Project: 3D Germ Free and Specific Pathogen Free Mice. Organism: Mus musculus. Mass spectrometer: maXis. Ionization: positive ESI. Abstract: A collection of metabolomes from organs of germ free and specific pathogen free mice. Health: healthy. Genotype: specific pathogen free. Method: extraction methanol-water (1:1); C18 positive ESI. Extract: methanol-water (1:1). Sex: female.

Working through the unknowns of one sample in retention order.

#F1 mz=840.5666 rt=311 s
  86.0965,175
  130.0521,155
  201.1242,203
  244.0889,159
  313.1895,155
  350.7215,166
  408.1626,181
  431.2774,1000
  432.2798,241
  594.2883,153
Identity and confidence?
Low-mass fragments fit 86.0965 C5H12N+. Often a marker: 86.0965 (leucine or isoleucine immonium); isomers are possible. Formula: undetermined. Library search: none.

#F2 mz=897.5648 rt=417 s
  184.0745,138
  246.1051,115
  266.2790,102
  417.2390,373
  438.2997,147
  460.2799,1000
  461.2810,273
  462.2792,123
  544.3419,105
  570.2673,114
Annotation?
Tentative composition C42H88N2NaO12P2+. Another ion of the same compound would help confirm this. (p = 0.77)

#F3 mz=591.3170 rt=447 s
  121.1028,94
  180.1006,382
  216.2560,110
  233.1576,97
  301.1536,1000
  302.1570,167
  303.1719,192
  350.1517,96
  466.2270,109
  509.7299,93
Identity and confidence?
Tentative composition C33H43N4O6+. (p = 0.59).
Peak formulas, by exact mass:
180.1006 C8H12N4O+•
301.1536 C17H21N2O3+
303.1719 C17H23N2O3+
466.2270 C30H30N2O3+•

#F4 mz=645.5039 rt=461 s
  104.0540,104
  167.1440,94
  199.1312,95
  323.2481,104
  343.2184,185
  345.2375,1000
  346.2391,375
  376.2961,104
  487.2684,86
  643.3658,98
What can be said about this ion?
Low-mass fragments fit 167.1440 C11H19O+. Formula: undetermined. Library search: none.

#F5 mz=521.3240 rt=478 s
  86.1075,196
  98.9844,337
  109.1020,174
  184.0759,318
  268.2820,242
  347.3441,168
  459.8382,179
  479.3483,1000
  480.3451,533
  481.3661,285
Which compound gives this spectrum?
Low-mass fragments fit 109.1020 C8H13+. Formula: undetermined. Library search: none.

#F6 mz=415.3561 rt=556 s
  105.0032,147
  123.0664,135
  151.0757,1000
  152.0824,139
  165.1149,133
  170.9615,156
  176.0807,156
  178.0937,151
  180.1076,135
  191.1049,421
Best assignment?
Tentative composition C28H47O2+. Some main peaks are unassigned, so the spectrum may be mixed.
